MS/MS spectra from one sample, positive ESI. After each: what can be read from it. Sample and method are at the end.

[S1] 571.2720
86.0964 23 | 116.0709 56 = C5H10NO2+ | 143.0451 36 | 185.0560 88 = C7H9N2O4+ | 187.1079 999 = C8H15N2O3+ | 240.0986 62 = C10H14N3O4+ | 258.1086 36 | 268.0928 276 = C11H14N3O5+ | 286.1031 113 = C11H16N3O6+ | 339.1671 54 | 367.1620 117 | 385.1698 28
Identity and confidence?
C24H39N6O10+; most likely C24H38N6O10 as [M+H]+. No structure assigned. It comes off at 67 s.

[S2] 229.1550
84.0446 31 | 86.0966 533 = C5H12N+ | 116.0707 999 = C5H10NO2+ | 118.0862 26 | 183.1130 55 = C9H15N2O2+ loss of C2H6O | 229.1549 121 = precursor
What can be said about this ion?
[M+H]+ of C11H20N2O3; a weak lead is H-Ile-Pro-OH, CCC(C)C(N)C(=O)N1CCCC1C(=O)O or something close to it. Class: Carboxylic acids and derivatives. It comes off at 67 s.
Possible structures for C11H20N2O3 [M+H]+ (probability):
H-Ile-Pro-OH, CCC(C)C(N)C(=O)N1CCCC1C(=O)O 0.18
Leucylproline, CC(C)CC(N)C(=O)N1CCCC1C(=O)O 0.14
not listed 0.68

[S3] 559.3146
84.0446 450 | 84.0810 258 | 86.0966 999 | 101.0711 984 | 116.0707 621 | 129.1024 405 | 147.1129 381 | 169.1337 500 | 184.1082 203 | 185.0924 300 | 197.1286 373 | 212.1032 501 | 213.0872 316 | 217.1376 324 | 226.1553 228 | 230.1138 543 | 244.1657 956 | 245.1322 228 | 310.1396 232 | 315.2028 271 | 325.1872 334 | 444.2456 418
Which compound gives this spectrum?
By mass alone: 147.1129 C6H15N2O2+, 116.0707 C5H10NO2+, 101.0711 C4H9N2O+, 86.0966 C5H12N+, 84.0810 C5H10N+, 84.0446 C4H6NO+. It comes off at 67 s.

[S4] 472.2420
83.0606 190 = C4H7N2+ | 84.0446 445 = C4H6NO+ | 86.0966 151 = C5H12N+ | 87.0554 154 = C3H7N2O+ | 102.0551 999 = C4H8NO2+ | 118.0863 126 = C5H12NO2+ | 133.0609 586 = C4H9N2O3+ | 141.1023 151 = C7H13N2O+ | 169.0974 251 = C8H13N2O2+ | 180.1133 326 = C9H14N3O+ | 181.0973 382 = C9H13N2O2+ | 183.1130 422 = C9H15N2O2+ | 208.1083 664 = C10H14N3O2+ | 209.0923 303 = C10H13N2O3+ | 211.1080 986 = C10H15N2O3+ | 227.0667 88 = C9H11N2O5+ | 229.1186 582 = C10H17N2O4+ | 231.1708 481 = C11H23N2O3+ | 247.1290 95 = C10H19N2O5+ | 338.1347 217 = C15H20N3O6+ | 355.1617 180 = C15H23N4O6+ | 454.2305 555 = C20H32N5O7+ loss of H2O
Which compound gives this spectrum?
Ion formula probably C20H34N5O8+. A better scan would help confirm this. It comes off at 67 s.

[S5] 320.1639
84.0809 22 | 86.0966 372 = C5H12N+ | 104.0529 386 = C4H10NS+ | 110.0966 24 | 124.1123 27 | 143.1180 41 = C7H15N2O+ | 169.1338 28 | 172.1156 590 = C9H18NS+ | 189.1235 147 = C8H17N2O3+ | 217.1373 999 = C10H21N2OS+ | 245.1320 158 = C11H21N2O2S+ loss of C2H5NO2 | 320.1634 22 = precursor
What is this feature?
[M+H]+ of C13H25N3O4S; a weak lead is Met-Leu-Gly, CSCCC(N)C(=O)NC(CC(C)C)C(=O)NCC(=O)O or something close to it. Class: Carboxylic acids and derivatives. It comes off at 68 s.
Possible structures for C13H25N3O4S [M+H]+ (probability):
Met-Leu-Gly, CSCCC(N)C(=O)NC(CC(C)C)C(=O)NCC(=O)O 0.19
Met-Ile-Gly, CCC(C)C(NC(=O)C(N)CCSC)C(=O)NCC(=O)O 0.11
not listed 0.70

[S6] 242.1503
84.0446 346 = C4H6NO+ | 86.0965 835 = C5H12N+ | 113.0711 24 | 129.0659 186 = C5H9N2O2+ | 141.0658 109 = C6H9N2O2+ | 197.1285 999 = C10H17N2O2+ loss of CH3NO | 225.1236 923 = C11H17N2O3+ loss of NH3 | 242.1499 27 = precursor
What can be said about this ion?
[M+H]+ of C11H19N3O3; a weak lead is CC(C)CC1NC(=O)C(CCC(N)=O)NC1=O or something close to it. Class: Carboxylic acids and derivatives. It comes off at 69 s.
Possible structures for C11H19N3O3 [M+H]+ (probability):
CC(C)CC1NC(=O)C(CCC(N)=O)NC1=O 0.64
3-(5-butan-2-yl-3,6-dioxopiperazin-2-yl)propanamide, CCC(C)C1NC(=O)C(CCC(N)=O)NC1=O (in silico) 0.03
not listed 0.33

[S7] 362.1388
88.0394 22 | 104.0529 55 = C4H10NS+ | 116.0707 999 = C5H10NO2+ | 153.0661 60 = C7H9N2O2+ | 154.0502 23 | 159.0590 30 | 171.0767 445 = C7H11N2O3+ | 219.0802 257 = C8H15N2O3S+ | 247.0748 40
Identity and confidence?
[M+H]+ of C14H23N3O6S; a weak lead is Asp-Met-Pro, CSCCC(NC(=O)C(N)CC(=O)O)C(=O)N1CCCC1C(=O)O or something close to it. Class: Carboxylic acids and derivatives. It comes off at 69 s.
Possible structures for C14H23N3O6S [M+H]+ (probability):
Asp-Met-Pro, CSCCC(NC(=O)C(N)CC(=O)O)C(=O)N1CCCC1C(=O)O 0.41
Met-Asp-Pro, CSCCC(N)C(=O)NC(CC(=O)O)C(=O)N1CCCC1C(=O)O 0.04
not listed 0.55

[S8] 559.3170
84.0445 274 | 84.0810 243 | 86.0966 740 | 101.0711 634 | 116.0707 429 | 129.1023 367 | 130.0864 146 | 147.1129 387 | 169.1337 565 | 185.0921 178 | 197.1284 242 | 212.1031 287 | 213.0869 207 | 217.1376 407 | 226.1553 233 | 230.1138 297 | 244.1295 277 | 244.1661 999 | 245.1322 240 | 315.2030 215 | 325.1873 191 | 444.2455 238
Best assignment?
By mass alone: 147.1129 C6H15N2O2+, 130.0864 C6H12NO2+, 116.0707 C5H10NO2+, 101.0711 C4H9N2O+, 86.0966 C5H12N+, 84.0810 C5H10N+, 84.0445 C4H6NO+. Formula candidates: C26H47N4O7S+ (score 0.11, explains 100%). It comes off at 70 s.

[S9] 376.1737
84.0446 393 = C4H6NO+ | 86.0966 657 = C5H12N+ | 102.0551 568 = C4H8NO2+ | 116.0707 563 = C5H10NO2+ | 130.0499 167 = C5H8NO3+ | 132.1020 326 = C6H14NO2+ | 136.0758 159 = C8H10NO+ | 154.0499 91 = C7H8NO3+ | 167.0817 195 = C8H11N2O2+ | 172.0606 111 = C7H10NO4+ | 181.0609 173 = C8H9N2O3+ | 182.0450 323 = C8H8NO4+ | 185.0923 150 = C8H13N2O3+ | 197.1286 102 = C10H17N2O2+ | 199.0715 226 = C8H11N2O4+ | 217.0823 999 = C8H13N2O5+ | 233.0954 99 | 233.1290 491 = C13H17N2O2+ | 243.1340 85 = C11H19N2O4+ | 245.0769 599 = C9H13N2O6+ | 261.1229 188 = C14H17N2O3+ | 312.1551 92 = C14H22N3O5+ loss of CH2O2 + H2O
Best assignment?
C15H26N3O8+; most likely C15H25N3O8 as [M+H]+. No structure assigned. A better scan would help confirm this. It comes off at 70 s.
Possible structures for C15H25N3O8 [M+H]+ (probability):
Glu-Asp-Ile, CCC(C)C(NC(=O)C(CC(=O)O)NC(=O)C(N)CCC(=O)O)C(=O)O 0.22
Glu-Asp-Leu, CC(C)CC(NC(=O)C(CC(=O)O)NC(=O)C(N)CCC(=O)O)C(=O)O 0.07
not listed 0.71

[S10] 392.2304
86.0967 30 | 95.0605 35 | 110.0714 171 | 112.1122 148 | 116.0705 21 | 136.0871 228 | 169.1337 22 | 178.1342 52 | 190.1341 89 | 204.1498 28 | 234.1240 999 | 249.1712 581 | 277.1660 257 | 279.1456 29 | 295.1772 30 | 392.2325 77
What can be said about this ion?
By mass alone: 112.1122 C7H14N+. It comes off at 70 s.

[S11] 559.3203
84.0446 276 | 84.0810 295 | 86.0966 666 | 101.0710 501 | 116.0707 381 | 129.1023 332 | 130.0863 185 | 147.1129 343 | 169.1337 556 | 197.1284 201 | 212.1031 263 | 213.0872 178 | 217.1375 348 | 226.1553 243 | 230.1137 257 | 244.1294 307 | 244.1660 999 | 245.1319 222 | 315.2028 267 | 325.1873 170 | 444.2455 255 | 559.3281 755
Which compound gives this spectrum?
By mass alone: 147.1129 C6H15N2O2+, 116.0707 C5H10NO2+, 101.0710 C4H9N2O+, 86.0966 C5H12N+, 84.0810 C5H10N+, 84.0446 C4H6NO+. Formula candidates: C31H47N2O5S+ (score 0.14, explains 96%). It comes off at 71 s.

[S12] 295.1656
84.0446 65 = C4H6NO+ | 86.0966 999 = C5H12N+ | 120.0809 193 = C8H10N+ | 136.0759 50 = C8H10NO+ | 165.0548 41 = C9H9O3+ | 166.0865 153 = C9H12NO2+ | 182.0813 88 = C9H12NO3+ | 231.1131 103 = C13H15N2O2+ loss of C2H8O2 | 277.1182 62 | 295.1660 36 = precursor
Best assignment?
[M+H]+ of C15H22N2O4; a weak lead is H-Leu-Tyr-OH, CC(C)CC(N)C(=O)NC(Cc1ccc(O)cc1)C(=O)O or something close to it. Class: Carboxylic acids and derivatives. It comes off at 72 s.
Possible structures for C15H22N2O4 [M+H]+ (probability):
H-Leu-Tyr-OH, CC(C)CC(N)C(=O)NC(Cc1ccc(O)cc1)C(=O)O 0.56
Ile-Tyr, CCC(C)C(N)C(=O)NC(Cc1ccc(O)cc1)C(=O)O 0.11
not listed 0.33

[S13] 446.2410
84.0445 33 | 86.0966 66 = C5H12N+ | 118.0651 26 | 144.0809 37 | 146.0602 234 = C9H8NO+ | 159.0919 27 | 188.0707 999 = C11H10NO2+ | 197.1286 120 = C10H17N2O2+ | 205.0974 251 = C11H13N2O2+ | 225.1237 295 = C11H17N2O3+ | 242.1502 71 = C11H20N3O3+
Identity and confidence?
C22H32N5O5+; most likely C22H31N5O5 as [M+H]+. No structure assigned. It comes off at 72 s.
Possible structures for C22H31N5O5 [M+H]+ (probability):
CC(C)CC(NC(=O)C(N)CCC(N)=O)C(=O)NC(Cc1c[nH]c2ccccc12)C(=O)O 0.25
CCC(C)C(NC(=O)C(N)CCC(N)=O)C(=O)NC(Cc1c[nH]c2ccccc12)C(=O)O 0.06
CC(C)CC(N)C(=O)NC(CCC(N)=O)C(=O)NC(Cc1c[nH]c2ccccc12)C(=O)O 0.05
not listed 0.64

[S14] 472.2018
83.0605 98 = C4H7N2+ | 84.0446 330 = C4H6NO+ | 86.0966 112 = C5H12N+ | 87.0555 149 = C3H7N2O+ | 102.0550 855 = C4H8NO2+ | 133.0608 657 = C4H9N2O3+ | 141.1022 119 = C7H13N2O+ | 169.0973 251 = C8H13N2O2+ | 180.1132 162 = C9H14N3O+ | 181.0972 187 = C9H13N2O2+ | 183.1129 222 = C9H15N2O2+ | 208.1082 337 = C10H14N3O2+ | 209.0922 145 = C10H13N2O3+ | 211.1079 999 = C10H15N2O3+ | 227.0666 79 = C9H11N2O5+ | 229.1186 315 = C10H17N2O4+ | 231.1707 357 = C11H23N2O3+ | 244.0928 87 = C9H14N3O5+ | 338.1347 105 = C15H20N3O6+ | 340.1507 87 = C15H22N3O6+ | 355.1614 98 = C15H23N4O6+ | 454.2311 273
Best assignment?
Ion formula probably C19H30N5O9+. A better scan would help confirm this. It comes off at 72 s.

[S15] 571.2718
86.0966 33 | 116.0708 25 | 143.0453 35 | 185.0557 68 = C7H9N2O4+ | 187.1078 999 = C8H15N2O3+ | 240.0979 64 = C10H14N3O4+ | 258.1079 37 | 268.0928 271 = C11H14N3O5+ | 286.1034 105 = C11H16N3O6+ | 339.1664 56 | 367.1613 108 | 385.1728 31
What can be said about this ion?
C24H39N6O10+; most likely C24H38N6O10 as [M+H]+. No structure assigned. It comes off at 73 s.

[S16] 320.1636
84.0811 20 | 86.0966 362 = C5H12N+ | 104.0529 369 = C4H10NS+ | 110.0963 21 | 124.1120 28 | 130.0504 22 | 143.1181 36 | 144.1020 55 = C7H14NO2+ | 145.1055 53 = C8H17S+ | 148.0606 47 = C5H10NO4+ | 149.0641 24 | 169.1339 31 | 172.1156 577 = C9H18NS+ | 173.1282 21 | 189.1234 159 = C8H17N2O3+ | 217.1373 999 = C10H21N2OS+ | 245.1319 158 = C11H21N2O2S+ loss of C2H5NO2 | 302.1493 22 | 320.1628 27 = precursor
Which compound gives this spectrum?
[M+H]+ of C13H25N3O4S; a weak lead is Met-Leu-Gly, CSCCC(N)C(=O)NC(CC(C)C)C(=O)NCC(=O)O or something close to it. Class: Carboxylic acids and derivatives. It comes off at 74 s.
Possible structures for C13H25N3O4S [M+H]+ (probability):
Met-Leu-Gly, CSCCC(N)C(=O)NC(CC(C)C)C(=O)NCC(=O)O 0.19
Met-Ile-Gly, CCC(C)C(NC(=O)C(N)CCSC)C(=O)NCC(=O)O 0.11
not listed 0.70

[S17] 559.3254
84.0447 146 = C4H6NO+ | 84.0810 280 = C5H10N+ | 86.0966 598 = C5H12N+ | 101.0711 335 = C4H9N2O+ | 116.0708 273 = C5H10NO2+ | 129.1022 311 = C6H13N2O+ | 130.0865 155 = C6H12NO2+ | 141.1022 114 = C7H13N2O+ | 147.0766 184 = C5H11N2O3+ | 147.1128 348 = C6H15N2O2+ | 169.1337 493 = C9H17N2O+ | 212.1032 186 = C9H14N3O3+ | 213.0872 115 = C9H13N2O4+ | 217.1372 351 = C10H21N2OS+ | 226.1554 196 = C11H20N3O2+ | 230.1136 168 = C9H16N3O4+ | 244.1296 454 = C10H18N3O4+ | 244.1661 999 = C11H22N3O3+ | 245.1321 208 | 315.2028 210 = C14H27N4O4+ | 444.2446 124 = C23H34N5O2S+ | 559.3288 769 = precursor
Identity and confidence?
C25H47N6O6S+; most likely C25H46N6O6S as [M+H]+. No structure assigned. Class: Polypeptides. A better scan would help confirm this. It comes off at 74 s.

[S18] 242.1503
84.0446 380 = C4H6NO+ | 86.0966 932 = C5H12N+ | 113.0710 28 | 129.0659 161 = C5H9N2O2+ | 141.0659 125 = C6H9N2O2+ | 197.1285 999 = C10H17N2O2+ loss of CH3NO | 225.1237 936 = C11H17N2O3+ loss of NH3 | 242.1501 26 = precursor
Which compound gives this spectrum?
[M+H]+ of C11H19N3O3; a weak lead is CC(C)CC1NC(=O)C(CCC(N)=O)NC1=O or something close to it. Class: Carboxylic acids and derivatives. It comes off at 74 s.
Possible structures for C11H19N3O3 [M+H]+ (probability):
CC(C)CC1NC(=O)C(CCC(N)=O)NC1=O 0.64
3-(5-butan-2-yl-3,6-dioxopiperazin-2-yl)propanamide, CCC(C)C1NC(=O)C(CCC(N)=O)NC1=O (in silico) 0.03
not listed 0.33

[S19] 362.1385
88.0394 21 | 104.0529 55 = C4H10NS+ | 116.0706 999 = C5H10NO2+ | 153.0660 60 = C7H9N2O2+ | 154.0500 26 | 159.0589 25 | 171.0766 460 = C7H11N2O3+ | 219.0801 258 = C8H15N2O3S+ | 247.0749 37
Which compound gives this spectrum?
[M+H]+ of C14H23N3O6S; a weak lead is Asp-Met-Pro, CSCCC(NC(=O)C(N)CC(=O)O)C(=O)N1CCCC1C(=O)O or something close to it. Class: Carboxylic acids and derivatives. It comes off at 75 s.
Possible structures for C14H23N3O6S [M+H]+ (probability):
Asp-Met-Pro, CSCCC(NC(=O)C(N)CC(=O)O)C(=O)N1CCCC1C(=O)O 0.41
Met-Asp-Pro, CSCCC(N)C(=O)NC(CC(=O)O)C(=O)N1CCCC1C(=O)O 0.04
not listed 0.55

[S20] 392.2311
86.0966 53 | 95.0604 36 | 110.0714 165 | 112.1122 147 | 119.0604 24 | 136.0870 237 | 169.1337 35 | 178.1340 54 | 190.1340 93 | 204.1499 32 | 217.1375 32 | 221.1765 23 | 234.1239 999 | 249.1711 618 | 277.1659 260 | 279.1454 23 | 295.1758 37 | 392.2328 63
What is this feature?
By mass alone: 112.1122 C7H14N+, 86.0966 C5H12N+. It comes off at 76 s.

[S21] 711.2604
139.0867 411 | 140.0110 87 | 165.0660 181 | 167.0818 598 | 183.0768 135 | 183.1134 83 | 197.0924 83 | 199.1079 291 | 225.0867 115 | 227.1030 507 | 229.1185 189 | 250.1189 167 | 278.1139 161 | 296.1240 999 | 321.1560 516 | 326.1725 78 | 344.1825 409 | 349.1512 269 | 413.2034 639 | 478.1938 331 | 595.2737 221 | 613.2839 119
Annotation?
Precursor loses H3PO4 to 613.2839. By mass alone: 167.0818 C8H11N2O2+. Formula candidates: C26H44N6O15P+ (score 0.35, explains 100%). It comes off at 77 s.

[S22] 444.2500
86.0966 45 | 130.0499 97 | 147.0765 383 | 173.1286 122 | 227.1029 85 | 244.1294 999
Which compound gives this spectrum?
Formula candidates: C24H34N3O5+ (score 0.65, explains 97%). If right, neutral C24H33N3O5, [M+H]+. If C24H34N3O5+: fragments: 244.1294 C10H18N3O4+, 227.1029 C10H15N2O4+, 173.1286 C8H17N2O2+, 147.0765 C5H11N2O3+, 130.0499 C5H8NO3+, 86.0966 C5H12N+. It comes off at 78 s.

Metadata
Species: Bacillus cereus
Mass spectrometer: Q Exactive
Preparation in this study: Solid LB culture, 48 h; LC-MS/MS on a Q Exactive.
Medium: LB agar
Strain: AH187
Time: 48 h
Dataset: Baccereus
